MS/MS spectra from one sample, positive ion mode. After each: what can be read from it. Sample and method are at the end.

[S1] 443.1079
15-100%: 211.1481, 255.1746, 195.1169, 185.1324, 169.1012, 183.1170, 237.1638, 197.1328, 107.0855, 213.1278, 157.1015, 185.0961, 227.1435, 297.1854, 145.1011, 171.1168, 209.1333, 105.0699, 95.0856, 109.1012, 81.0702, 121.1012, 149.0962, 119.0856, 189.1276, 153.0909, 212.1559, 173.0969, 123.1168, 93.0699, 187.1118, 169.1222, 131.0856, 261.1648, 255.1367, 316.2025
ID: Fragments with one fitting formula: 171.1168 C13H15+, 169.1222 C10H17O2+, 169.1012 C13H13+, 157.1015 C12H13+, 149.0962 C10H13O+, 145.1011 C11H13+, 131.0856 C10H11+, 123.1168 C9H15+, 121.1012 C9H13+, 119.0856 C9H11+, 109.1012 C8H13+, 107.0855 C8H11+, 105.0699 C8H9+, 95.0856 C7H11+, 93.0699 C7H9+, 81.0702 C6H9+. Formula candidates: C21H24BrN4O2+, score 0.28. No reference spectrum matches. Observed at 9.9 min.

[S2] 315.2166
15-100%: 111.0441 [C6H7O2+], 129.0546 [C6H9O3+ (C11H22O2 lost)], 81.0701 [C6H9+], 95.0855 [C7H11+], 101.0598 [C5H9O2+], 149.0598 [C9H9O2+ (C8H22O3 lost)], 115.0754 [C6H11O2+], 225.0430, 147.0652 [C6H11O4+ (C11H20O lost)], 223.0637, 143.0704 [C7H11O3+ (C10H20O2 lost)], 161.0811 [C7H13O4+ (C10H18O lost)], 83.0493 [C5H7O+], 137.1325 [C10H17+ (C7H14O5 lost)] | 0-15%: 299.0620, 109.1012 [C8H13+], 265.1800 [C16H25O3+ (CH6O2 lost)], 227.0224, 121.1013 [C9H13+ (C8H18O5 lost)], 97.0649 [C6H9O+], 297.1799, 105.0336 [C7H5O+], 215.1836, 93.0699 [C7H9+], 107.0855 [C8H11+], 135.1168 [C10H15+ (C7H16O5 lost)], 283.1916, 270.2426, 133.1011 [C10H13+ (C7H18O5 lost)], 155.1431 [C10H19O+ (C7H12O4 lost)], 83.0857 [C6H11+], 119.0856 [C9H11+ (C8H20O5 lost)], 85.0648, 201.1635, 279.2327, 97.1012
ID: Ion C17H31O5+, likely [M+H]+ of C17H30O5; structure open. Observed at 10.0 min.

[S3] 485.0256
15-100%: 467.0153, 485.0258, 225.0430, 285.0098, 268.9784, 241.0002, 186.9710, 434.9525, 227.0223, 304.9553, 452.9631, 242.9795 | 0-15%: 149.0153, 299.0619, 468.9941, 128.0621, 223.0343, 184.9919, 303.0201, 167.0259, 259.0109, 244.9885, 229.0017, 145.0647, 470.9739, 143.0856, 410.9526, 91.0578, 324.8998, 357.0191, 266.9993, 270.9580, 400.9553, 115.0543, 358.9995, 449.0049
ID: Mass differences fit H2O to 467.0153. Fragments with one fitting formula: 143.0856 C11H11+. No formula scored well. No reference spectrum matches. Observed at 10.1 min.

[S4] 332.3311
15-100%: 332.3313 [precursor], 91.0543 [C7H7+], 240.2687 [C16H34N+ (C7H8 lost)]
ID: [M]+ of C23H42N: Benzyl-dimethyl-tetradecylammonium, CCCCCCCCCCCCCC[N+](C)(C)Cc1ccccc1, or an isomer much like it. Class: Benzene and substituted derivatives. Observed at 10.2 min.
Chance of each structure for C23H42N [M]+: Benzyl-dimethyl-tetradecylammonium, CCCCCCCCCCCCCC[N+](C)(C)Cc1ccccc1, p=97% | none of these, p=3%

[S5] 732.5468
15-100%: 117.0910 [C6H13O2+], 175.1329 [C9H19O3+], 115.0754 [C6H11O2+], 233.1749 [C12H25O4+] | 0-15%: 99.0805 [C6H11O+], 101.0960, 97.0648, 291.2172, 157.1226, 81.0700, 87.0442, 251.1851, 173.1171, 133.0863, 89.0597, 349.2574, 159.1384, 447.3455
ID: [M+NH4]+ of C36H74O13, probably PPG (12), CC(O)COC(C)COC(C)COC(C)COC(C)COC(C)COC(C)COC(C)COC(C)COC(C)COC(C)COC(C)CO. Class: Organooxygen compounds. Observed at 9.9 min.
Chance of each structure for C36H74O13 [M+NH4]+: PPG (12), CC(O)COC(C)COC(C)COC(C)COC(C)COC(C)COC(C)COC(C)COC(C)COC(C)COC(C)COC(C)CO, p=89% | none of these, p=11%

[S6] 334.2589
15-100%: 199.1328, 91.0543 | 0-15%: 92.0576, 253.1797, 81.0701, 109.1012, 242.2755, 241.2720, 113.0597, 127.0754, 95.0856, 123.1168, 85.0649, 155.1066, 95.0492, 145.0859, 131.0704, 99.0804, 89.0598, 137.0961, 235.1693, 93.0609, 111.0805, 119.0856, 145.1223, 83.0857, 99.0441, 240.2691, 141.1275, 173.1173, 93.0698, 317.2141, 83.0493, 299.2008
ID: Ion formula probably C17H36NO5+. This scan alone may not settle the call. Observed at 10.1 min.

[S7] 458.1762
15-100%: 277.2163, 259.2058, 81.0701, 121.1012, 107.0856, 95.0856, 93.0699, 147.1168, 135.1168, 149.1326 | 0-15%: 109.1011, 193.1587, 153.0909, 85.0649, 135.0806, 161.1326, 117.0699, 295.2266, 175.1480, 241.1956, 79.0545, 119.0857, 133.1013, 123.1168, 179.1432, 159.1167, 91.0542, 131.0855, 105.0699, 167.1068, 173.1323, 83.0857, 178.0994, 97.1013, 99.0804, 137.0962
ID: Fragments with one fitting formula: 173.1323 C13H17+, 167.1068 C10H15O2+, 161.1326 C12H17+, 159.1167 C12H15+, 149.1326 C11H17+, 147.1168 C11H15+, 137.0962 C9H13O+, 135.1168 C10H15+, 135.0806 C9H11O+, 133.1013 C10H13+, 131.0855 C10H11+, 123.1168 C9H15+, 121.1012 C9H13+, 119.0857 C9H11+, 117.0699 C9H9+, 109.1011 C8H13+, 107.0856 C8H11+, 105.0699 C8H9+, 99.0804 C6H11O+, 97.1013 C7H13+, 95.0856 C7H11+, 93.0699 C7H9+, 91.0542 C7H7+, 85.0649 C5H9O+, 83.0857 C6H11+, 81.0701 C6H9+, 79.0545 C6H7+. Formula candidates: C21H33NO6PS+, score 0.09. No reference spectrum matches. Observed at 10.0 min.

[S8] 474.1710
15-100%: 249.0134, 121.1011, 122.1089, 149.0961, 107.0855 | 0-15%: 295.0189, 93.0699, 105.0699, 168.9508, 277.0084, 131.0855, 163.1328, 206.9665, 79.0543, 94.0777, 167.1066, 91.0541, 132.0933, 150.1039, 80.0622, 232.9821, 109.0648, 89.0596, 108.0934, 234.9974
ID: Fragments with one fitting formula: 149.0961 C10H13O+, 121.1011 C9H13+, 107.0855 C8H11+, 105.0699 C8H9+, 93.0699 C7H9+. No formula scored well. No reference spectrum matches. Observed at 10.1 min.

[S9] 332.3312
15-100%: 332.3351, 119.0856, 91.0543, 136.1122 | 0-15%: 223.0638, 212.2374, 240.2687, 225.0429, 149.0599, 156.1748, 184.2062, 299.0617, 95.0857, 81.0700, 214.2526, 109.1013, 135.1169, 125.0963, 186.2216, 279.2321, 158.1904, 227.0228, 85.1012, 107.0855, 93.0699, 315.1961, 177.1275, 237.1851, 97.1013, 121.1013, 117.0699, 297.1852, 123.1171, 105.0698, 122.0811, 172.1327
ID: Formula candidates: C23H42N+, score 0.64. Assuming C23H42N+: assigned ions: 240.2687 C16H34N+, 212.2374 C14H30N+, 184.2062 C12H26N+, 156.1748 C10H22N+, 136.1122 C9H14N+, 119.0856 C9H11+, 95.0857 C7H11+, 91.0543 C7H7+. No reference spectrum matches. Observed at 10.1 min.

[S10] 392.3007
15-100%: 283.1906, 111.0441 [C6H7O2+], 328.2478 [C18H34NO4+ (C2H8O2 lost)], 164.1071 [C10H14NO+], 149.0233, 129.0548 [C6H9O3+], 95.0856 [C7H11+], 105.0335 [C7H5O+], 81.0701 [C6H9+], 179.0701 [C10H11O3+], 150.0268, 101.0599 [C5H9O2+], 107.0855 [C8H11+], 93.0699 [C7H9+], 147.0650 [C6H11O4+], 109.1012 [C8H13+], 137.1324 [C10H17+], 97.0648 [C6H9O+], 153.0907 [C9H13O2+], 85.0648 [C5H9O+], 265.1801, 105.0701 [C8H9+], 125.0961 [C8H13O+], 137.0599 [C8H9O2+], 210.1128 [C11H16NO3+ (C9H26O3 lost)], 346.2396, 119.0860 [C9H11+], 121.1015 [C9H13+], 83.0495 [C5H7O+], 95.0492 [C6H7O+], 149.0967 [C10H13O+], 329.2132, 109.0651 [C7H9O+], 135.1172 [C10H15+], 172.1340 [C9H18NO2+], 133.1015 [C10H13+]
ID: Ion formula probably C20H42NO6+. This scan alone may not settle the call. Observed at 10.0 min.

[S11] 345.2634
15-100%: 277.2161 [C18H29O2+ (CH8O3 lost)], 113.0960 [C7H13O+], 121.1011 [C9H13+], 95.0854 [C7H11+], 309.2423 [C19H33O3+ (2 H2O lost)], 85.1012 [C6H13+], 139.1116 [C9H15O+], 165.1273 [C11H17O+ (C8H20O4 lost)], 81.0700 [C6H9+], 295.2266 [C18H31O3+ (CH6O2 lost)], 147.1167 [C11H15+ (C8H22O5 lost)], 93.0698 [C7H9+], 149.0960 [C10H13O+ (C9H24O4 lost)], 185.1172 [C10H17O3+ (C9H20O2 lost)], 183.1379 [C11H19O2+ (C8H18O3 lost)], 217.1433 [C11H21O4+ (C8H16O lost)], 107.0854 [C8H11+], 155.1066 [C9H15O2+ (C10H22O3 lost)], 167.1066 [C10H15O2+ (C9H22O3 lost)], 193.1222, 79.0544 [C6H7+], 259.2055 [C18H27O+ (CH10O4 lost)], 97.1011 [C7H13+], 125.0960 [C8H13O+] | 0-15%: 131.0854 [C10H11+], 157.1222 [C9H17O2+ (C10H20O3 lost)], 109.1011 [C8H13+], 119.0855 [C9H11+], 105.0698 [C8H9+], 133.1011 [C10H13+], 99.0804 [C6H11O+], 83.0856 [C6H11+], 135.1167 [C10H15+], 97.0647 [C6H9O+], 151.1117 [C10H15O+ (C9H22O4 lost)], 161.1324 [C12H17+ (C7H20O5 lost)]
ID: A weak lead: FA 18:1;O3 methyl ester, C19H36O5, [M+H]+. Observed at 10.1 min.

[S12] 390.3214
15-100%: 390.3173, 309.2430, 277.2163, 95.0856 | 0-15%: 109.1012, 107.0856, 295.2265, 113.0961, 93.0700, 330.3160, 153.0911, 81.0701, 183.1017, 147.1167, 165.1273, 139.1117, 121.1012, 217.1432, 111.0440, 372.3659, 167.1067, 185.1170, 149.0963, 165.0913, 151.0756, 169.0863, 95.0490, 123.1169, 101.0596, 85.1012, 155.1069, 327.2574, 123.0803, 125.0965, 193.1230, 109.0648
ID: Formula candidates: C21H44NO5+, score 0.82. Assuming C21H44NO5+: main product ions: 309.2430 C19H33O3+, 295.2265 C18H31O3+, 277.2163 C18H29O2+, 217.1432 C11H21O4+, 193.1230 C12H17O2+, 185.1170 C10H17O3+, 183.1017 C10H15O3+, 169.0863 C9H13O3+, 167.1067 C10H15O2+, 165.1273 C11H17O+, 165.0913 C10H13O2+, 155.1069 C9H15O2+, 153.0911 C9H13O2+, 151.0756 C9H11O2+, 149.0963 C10H13O+, 147.1167 C11H15+, 139.1117 C9H15O+, 125.0965 C8H13O+, 123.1169 C9H15+, 123.0803 C8H11O+, 121.1012 C9H13+, 113.0961 C7H13O+, 111.0440 C6H7O2+, 109.1012 C8H13+, 109.0648 C7H9O+, 107.0856 C8H11+, 101.0596 C5H9O2+, 95.0856 C7H11+, 95.0490 C6H7O+, 93.0700 C7H9+, 85.1012 C6H13+, 81.0701 C6H9+. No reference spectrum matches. Observed at 10.2 min.

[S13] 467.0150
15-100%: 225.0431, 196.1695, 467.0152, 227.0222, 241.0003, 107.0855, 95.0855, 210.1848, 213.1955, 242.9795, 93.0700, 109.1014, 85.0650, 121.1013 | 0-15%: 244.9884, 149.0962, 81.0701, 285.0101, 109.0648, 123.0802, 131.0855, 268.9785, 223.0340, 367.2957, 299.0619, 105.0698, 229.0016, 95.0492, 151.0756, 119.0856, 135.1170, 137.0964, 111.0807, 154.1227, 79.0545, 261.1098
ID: Fragments with one fitting formula: 154.1227 C9H16NO+, 151.0756 C9H11O2+, 149.0962 C10H13O+, 137.0964 C9H13O+, 135.1170 C10H15+, 131.0855 C10H11+, 123.0802 C8H11O+, 121.1013 C9H13+, 119.0856 C9H11+, 111.0807 C7H11O+, 109.1014 C8H13+, 109.0648 C7H9O+, 107.0855 C8H11+, 105.0698 C8H9+, 95.0855 C7H11+, 95.0492 C6H7O+, 93.0700 C7H9+, 85.0650 C5H9O+, 81.0701 C6H9+, 79.0545 C6H7+. No formula scored well. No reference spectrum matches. Observed at 10.1 min.

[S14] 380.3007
15-100%: 239.1642, 207.1380 [C13H19O2+ (C6H23NO4 lost)], 127.1118 [C8H15O+], 284.2222 [C16H30NO3+ (C3H12O3 lost)], 95.0856 [C7H11+], 189.1276 [C13H17O+ (C6H25NO5 lost)], 147.1169 [C11H15+] | 0-15%: 93.0699 [C7H9+], 81.0701 [C6H9+], 119.0854 [C9H11+], 107.0856 [C8H11+], 331.1548, 85.0649 [C5H9O+], 179.1433 [C12H19O+], 133.1014 [C10H13+], 153.0910 [C9H13O2+], 121.1012 [C9H13+], 109.1013 [C8H13+], 161.1324 [C12H17+], 127.0754 [C7H11O2+], 105.0698 [C8H9+], 165.0912 [C10H13O2+], 123.0804 [C8H11O+], 147.0800 [C10H11O+], 109.0649 [C7H9O+], 171.1172 [C13H15+], 97.0648 [C6H9O+], 79.0544 [C6H7+], 91.0542 [C7H7+], 271.1333, 131.0854 [C10H11+], 145.1010 [C11H13+], 95.0491 [C6H7O+], 149.0596 [C9H9O2+], 161.0965 [C11H13O+], 189.1638 [C14H21+ (C5H21NO6 lost)]
ID: The ion is C19H42NO6+. This scan alone may not settle the call. Observed at 10.0 min.

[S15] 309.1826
15-100%: 139.0155 [C3H8O4P+ (C11H22O lost)], 197.0574 [C6H14O5P+ (C8H16 lost)] | 0-15%: 98.9842 [H4O4P+], 99.0805 [C6H11O+], 133.0648 [C9H9O+ (C5H21O4P lost)], 263.1438, 131.0855 [C10H11+ (C4H19O5P lost)], 81.0700 [C6H9+], 105.0698 [C8H9+], 107.0856 [C8H11+], 95.0856 [C7H11+], 291.1377, 123.0805, 121.1010, 93.0698, 109.1014, 172.1410, 161.0597, 109.0648, 119.0853, 147.1171, 83.0858, 133.1014, 135.1170, 291.2316, 111.0805, 249.1286, 171.1378, 291.1953, 145.1011, 97.0648, 79.0544, 137.0960, 151.1120, 159.1164, 309.1851 [precursor]
ID: Ion formula probably C14H30O5P+. Observed at 10.0 min.

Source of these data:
Source given for the study: environmental samples
Acquired on: Q Exactive
Study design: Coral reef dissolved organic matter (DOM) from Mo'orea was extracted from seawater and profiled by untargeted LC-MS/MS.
Setting: coral reef, Mo'orea
Method: Q Exactive LC-MS/MS, PPL extract
Material: seawater DOM (PPL extract)
Project: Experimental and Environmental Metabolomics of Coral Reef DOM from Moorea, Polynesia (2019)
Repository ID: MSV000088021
